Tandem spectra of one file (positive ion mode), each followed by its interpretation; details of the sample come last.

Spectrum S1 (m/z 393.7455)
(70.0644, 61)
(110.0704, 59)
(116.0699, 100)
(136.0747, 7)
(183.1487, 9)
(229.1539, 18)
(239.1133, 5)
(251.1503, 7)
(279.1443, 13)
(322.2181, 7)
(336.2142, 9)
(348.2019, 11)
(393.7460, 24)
Fragments with one fitting formula: 116.0699 C5H10NO2+, 70.0644 C4H8N+. Retention time: 348 s.

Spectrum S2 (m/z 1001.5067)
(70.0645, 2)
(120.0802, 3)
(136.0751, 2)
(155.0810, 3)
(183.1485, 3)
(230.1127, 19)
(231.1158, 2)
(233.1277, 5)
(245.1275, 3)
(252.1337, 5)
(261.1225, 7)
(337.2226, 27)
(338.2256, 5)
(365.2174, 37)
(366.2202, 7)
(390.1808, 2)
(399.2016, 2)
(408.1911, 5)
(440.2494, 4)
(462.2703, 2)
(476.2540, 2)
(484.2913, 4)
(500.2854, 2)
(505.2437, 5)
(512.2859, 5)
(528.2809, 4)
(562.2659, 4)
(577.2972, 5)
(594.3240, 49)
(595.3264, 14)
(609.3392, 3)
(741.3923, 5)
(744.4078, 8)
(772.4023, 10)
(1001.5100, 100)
[M+H]+ of C50H68N10O12; a weak lead is CCC(C)C(NC(=O)C1CCCN1C(=O)CNC(=O)C1CCCN1C(=O)C(Cc1ccccc1)NC(=O)C1CCCN1C(=O)C(N)Cc1ccc(O)cc1)C(=O)N1CCCC1C(=O)NC(CC(N)=O)C(=O)O or something close to it. Class: Carboxylic acids and derivatives. Retention time: 349 s.
Annotated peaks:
  70.0645 C4H8N+
  120.0802 C8H10N+
  136.0751 C8H10NO+
  155.0810 C7H11N2O2+
  183.1485 C10H19N2O+
  1001.5100 C50H69N10O12+ precursor
Possible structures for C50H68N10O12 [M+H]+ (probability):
  CCC(C)C(NC(=O)C1CCCN1C(=O)CNC(=O)C1CCCN1C(=O)C(Cc1ccccc1)NC(=O)C1CCCN1C(=O)C(N)Cc1ccc(O)cc1)C(=O)N1CCCC1C(=O)NC(CC(N)=O)C(=O)O, p=0.38
  other, p=0.62

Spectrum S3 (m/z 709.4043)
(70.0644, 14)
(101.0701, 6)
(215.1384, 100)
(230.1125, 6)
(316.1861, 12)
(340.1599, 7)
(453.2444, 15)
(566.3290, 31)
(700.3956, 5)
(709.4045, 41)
Fragments with one fitting formula: 101.0701 C4H9N2O+, 70.0644 C4H8N+. Retention time: 351 s.

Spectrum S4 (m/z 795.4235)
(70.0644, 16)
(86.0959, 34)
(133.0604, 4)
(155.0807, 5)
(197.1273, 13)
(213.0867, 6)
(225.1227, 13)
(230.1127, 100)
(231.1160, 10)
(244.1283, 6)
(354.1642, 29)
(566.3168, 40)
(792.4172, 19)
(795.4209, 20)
Best ion formula, uncertain: C36H59N8O12+. Retention time: 352 s.
Annotated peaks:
  70.0644 C4H8N+
  86.0959 C5H12N+
  133.0604 C4H9N2O3+
  155.0807 C7H11N2O2+
  795.4209 C36H59N8O12+ precursor

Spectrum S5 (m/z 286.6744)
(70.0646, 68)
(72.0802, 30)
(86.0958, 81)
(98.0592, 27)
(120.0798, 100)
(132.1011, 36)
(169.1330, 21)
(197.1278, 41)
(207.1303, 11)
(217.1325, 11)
Fragments with one fitting formula: 86.0958 C5H12N+, 72.0802 C4H10N+, 70.0646 C4H8N+. Retention time: 353 s.

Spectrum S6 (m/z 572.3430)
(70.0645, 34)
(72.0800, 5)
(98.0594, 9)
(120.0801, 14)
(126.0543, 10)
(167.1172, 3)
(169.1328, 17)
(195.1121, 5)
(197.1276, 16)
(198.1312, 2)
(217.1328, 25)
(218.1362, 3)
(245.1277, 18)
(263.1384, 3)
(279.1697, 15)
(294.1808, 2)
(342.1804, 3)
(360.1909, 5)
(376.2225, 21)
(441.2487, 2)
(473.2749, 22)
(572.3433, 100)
[M+H]+ of C30H45N5O6; a weak lead is CC(C)CC(NC(=O)C(Cc1ccccc1)NC(=O)C1CCCN1C(=O)C1CCCN1C(=O)C(N)C(C)C)C(=O)O or something close to it. Class: Polypeptides. Retention time: 361 s.
Annotated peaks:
  70.0645 C4H8N+
  72.0800 C4H10N+
  98.0594 C5H8NO+
  120.0801 C8H10N+
  126.0543 C6H8NO2+
  167.1172 C9H15N2O+
  169.1328 C9H17N2O+
  195.1121 C10H15N2O2+
  197.1276 C10H17N2O2+
  217.1328 C13H17N2O+
  245.1277 C14H17N2O2+
  263.1384 C14H19N2O3+
  279.1697 C15H23N2O3+
  294.1808 C15H24N3O3+
  473.2749 C25H37N4O5+ loss of C5H9NO
  572.3433 C30H46N5O6+ precursor
Possible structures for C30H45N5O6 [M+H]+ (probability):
  CC(C)CC(NC(=O)C(Cc1ccccc1)NC(=O)C1CCCN1C(=O)C1CCCN1C(=O)C(N)C(C)C)C(=O)O, p=0.62
  other, p=0.38

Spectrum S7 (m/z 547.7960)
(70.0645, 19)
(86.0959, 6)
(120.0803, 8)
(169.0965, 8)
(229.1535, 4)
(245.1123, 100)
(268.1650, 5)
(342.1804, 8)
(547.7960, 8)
Fragments with one fitting formula: 86.0959 C5H12N+, 70.0645 C4H8N+. Retention time: 364 s.

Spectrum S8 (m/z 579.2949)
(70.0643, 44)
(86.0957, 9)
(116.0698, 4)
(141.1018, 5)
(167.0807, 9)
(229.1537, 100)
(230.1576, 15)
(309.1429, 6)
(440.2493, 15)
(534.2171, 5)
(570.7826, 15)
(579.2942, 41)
Fragments with one fitting formula: 86.0957 C5H12N+, 70.0643 C4H8N+. Retention time: 370 s.

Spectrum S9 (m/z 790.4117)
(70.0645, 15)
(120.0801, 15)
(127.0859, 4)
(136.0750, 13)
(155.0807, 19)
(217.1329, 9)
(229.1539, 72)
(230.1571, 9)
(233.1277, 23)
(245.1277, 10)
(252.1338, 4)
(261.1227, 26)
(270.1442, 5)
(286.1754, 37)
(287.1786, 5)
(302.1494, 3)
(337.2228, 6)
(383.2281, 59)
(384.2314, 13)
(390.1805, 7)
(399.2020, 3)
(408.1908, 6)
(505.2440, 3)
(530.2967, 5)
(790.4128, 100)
Likely CCC(C)C(NC(=O)C1CCCN1C(=O)CNC(=O)C1CCCN1C(=O)C(Cc1ccccc1)NC(=O)C1CCCN1C(=O)C(N)Cc1ccc(O)cc1)C(=O)O or a close isomer (C41H55N7O9, [M+H]+). Retention time: 372 s.
Annotated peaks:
  70.0645 C4H8N+
  120.0801 C8H10N+
  127.0859 C6H11N2O+
  136.0750 C8H10NO+
  155.0807 C7H11N2O2+
  217.1329 C13H17N2O+
  229.1539 C11H21N2O3+
  233.1277 C13H17N2O2+
  245.1277 C14H17N2O2+
  252.1338 C12H18N3O3+
  261.1227 C14H17N2O3+
  302.1494 C16H20N3O3+
  790.4128 C41H56N7O9+ precursor
Possible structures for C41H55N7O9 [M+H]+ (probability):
  CCC(C)C(NC(=O)C1CCCN1C(=O)CNC(=O)C1CCCN1C(=O)C(Cc1ccccc1)NC(=O)C1CCCN1C(=O)C(N)Cc1ccc(O)cc1)C(=O)O, p=0.73
  other, p=0.27

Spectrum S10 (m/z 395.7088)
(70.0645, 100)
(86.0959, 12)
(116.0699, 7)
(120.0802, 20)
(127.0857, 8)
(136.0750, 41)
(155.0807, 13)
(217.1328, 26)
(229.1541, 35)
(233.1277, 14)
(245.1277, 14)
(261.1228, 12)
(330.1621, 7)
Fragments with one fitting formula: 116.0699 C5H10NO2+, 86.0959 C5H12N+, 70.0645 C4H8N+. Retention time: 372 s.

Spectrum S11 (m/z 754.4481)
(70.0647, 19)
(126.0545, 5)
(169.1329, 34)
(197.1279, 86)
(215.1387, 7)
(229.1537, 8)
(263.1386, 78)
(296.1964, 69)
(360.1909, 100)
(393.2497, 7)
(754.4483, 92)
Best ion formula, uncertain: C39H60N7O8+. Retention time: 374 s.
Annotated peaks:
  70.0647 C4H8N+
  126.0545 C6H8NO2+
  169.1329 C9H17N2O+
  197.1279 C10H17N2O2+
  215.1387 C10H19N2O3+
  229.1537 C11H21N2O3+
  263.1386 C14H19N2O3+
  296.1964 C15H26N3O3+
  754.4483 C39H60N7O8+ precursor
Possible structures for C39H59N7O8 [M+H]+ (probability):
  CC(C)C(NC(=O)C1CCCN1)C(=O)NC(C(=O)NC(C(=O)N1CCCC1C(=O)N1CCCC1C(=O)NC(Cc1ccccc1)C(=O)O)C(C)C)C(C)C (in silico), p=0.07
  CC(C)C(N)C(=O)N1CCCC1C(=O)NC(C(=O)NC(C(=O)N1CCCC1C(=O)N1CCCC1C(=O)NC(Cc1ccccc1)C(=O)O)C(C)C)C(C)C (in silico), p=0.03
  other, p=0.90

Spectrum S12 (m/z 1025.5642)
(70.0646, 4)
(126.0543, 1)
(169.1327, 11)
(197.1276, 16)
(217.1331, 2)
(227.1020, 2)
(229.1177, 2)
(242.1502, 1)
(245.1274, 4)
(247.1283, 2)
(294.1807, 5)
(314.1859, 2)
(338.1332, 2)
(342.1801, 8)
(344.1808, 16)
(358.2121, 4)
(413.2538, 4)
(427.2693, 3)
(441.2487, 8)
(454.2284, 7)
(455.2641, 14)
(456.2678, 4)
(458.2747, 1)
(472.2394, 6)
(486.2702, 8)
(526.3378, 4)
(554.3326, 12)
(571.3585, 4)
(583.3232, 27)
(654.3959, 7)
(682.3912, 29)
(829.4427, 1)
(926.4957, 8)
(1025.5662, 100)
Best ion formula, uncertain: C50H77N10O13+. Retention time: 374 s.
Annotated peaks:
  70.0646 C4H8N+
  126.0543 C6H8NO2+
  169.1327 C9H17N2O+
  217.1331 C13H17N2O+
  242.1502 C11H20N3O3+
  1025.5662 C50H77N10O13+ precursor

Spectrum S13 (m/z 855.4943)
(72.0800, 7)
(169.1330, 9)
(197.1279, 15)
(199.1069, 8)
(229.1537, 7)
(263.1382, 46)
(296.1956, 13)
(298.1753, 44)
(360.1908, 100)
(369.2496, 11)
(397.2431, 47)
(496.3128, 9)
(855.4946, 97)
[M+H]+ of C43H66N8O10; a weak lead is CC(C)C(NC(=O)C(NC(=O)C1CCCN1C(=O)C(N)C(C)O)C(C)C)C(=O)NC(C(=O)N1CCCC1C(=O)N1CCCC1C(=O)NC(Cc1ccccc1)C(=O)O)C(C)C or something close to it. Class: Polypeptides. Retention time: 377 s.
Annotated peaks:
  72.0800 C4H10N+
  169.1330 C9H17N2O+
  197.1279 C10H17N2O2+
  855.4946 C43H67N8O10+ precursor
Possible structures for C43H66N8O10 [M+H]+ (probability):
  CC(C)C(NC(=O)C(NC(=O)C1CCCN1C(=O)C(N)C(C)O)C(C)C)C(=O)NC(C(=O)N1CCCC1C(=O)N1CCCC1C(=O)NC(Cc1ccccc1)C(=O)O)C(C)C, p=0.62
  other, p=0.38

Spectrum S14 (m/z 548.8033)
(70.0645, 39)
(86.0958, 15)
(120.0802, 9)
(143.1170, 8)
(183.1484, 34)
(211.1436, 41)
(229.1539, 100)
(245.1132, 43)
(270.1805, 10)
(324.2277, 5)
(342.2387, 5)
Fragments with one fitting formula: 86.0958 C5H12N+, 70.0645 C4H8N+. Retention time: 384 s.

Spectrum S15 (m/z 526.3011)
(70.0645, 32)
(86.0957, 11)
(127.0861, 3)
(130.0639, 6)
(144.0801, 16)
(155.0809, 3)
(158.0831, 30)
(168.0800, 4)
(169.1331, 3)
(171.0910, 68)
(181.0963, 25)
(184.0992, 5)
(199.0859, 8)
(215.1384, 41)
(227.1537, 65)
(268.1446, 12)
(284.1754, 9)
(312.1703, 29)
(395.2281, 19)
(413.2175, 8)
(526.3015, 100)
Best ion formula, uncertain: C28H40N5O5+. Retention time: 390 s.
Annotated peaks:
  70.0645 C4H8N+
  86.0957 C5H12N+
  127.0861 C6H11N2O+
  130.0639 C9H8N+
  144.0801 C10H10N+
  155.0809 C7H11N2O2+
  168.0800 C12H10N+
  169.1331 C9H17N2O+
  171.0910 C11H11N2+
  181.0963 C9H13N2O2+
  199.0859 C12H11N2O+
  215.1384 C10H19N2O3+
  227.1537 C15H19N2+
  268.1446 C16H18N3O+
  284.1754 C17H22N3O+
  312.1703 C18H22N3O2+
  526.3015 C28H40N5O5+ precursor
Possible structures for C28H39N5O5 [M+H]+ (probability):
  CC(C)CC1NC(C(=O)NCC(=O)N2CCCC2C(=O)NC(C(=O)O)C(C)C)Cc2c[nH]c3cccc1c23 (in silico), p=0.11
  other, p=0.89

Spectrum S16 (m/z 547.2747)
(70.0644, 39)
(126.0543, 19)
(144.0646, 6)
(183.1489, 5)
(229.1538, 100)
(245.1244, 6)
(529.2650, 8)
Fragments with one fitting formula: 70.0644 C4H8N+. Ranked ion formulas (unconfirmed): C27H39N4O8+ (score 0.22, explains 100%); C25H44N2O9P+ (score 0.12, explains 100%). Retention time: 391 s.

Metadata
Organism: Burkholderia cenocepacia
Mass spectrometer: impact II
Sample: treatment: vehicle (DMSO); extract: C18 solid-phase extraction; strain: K56-2; time: 48 h; medium: LB
Title: Burkholderia trimethoprim SCFM2vsLB
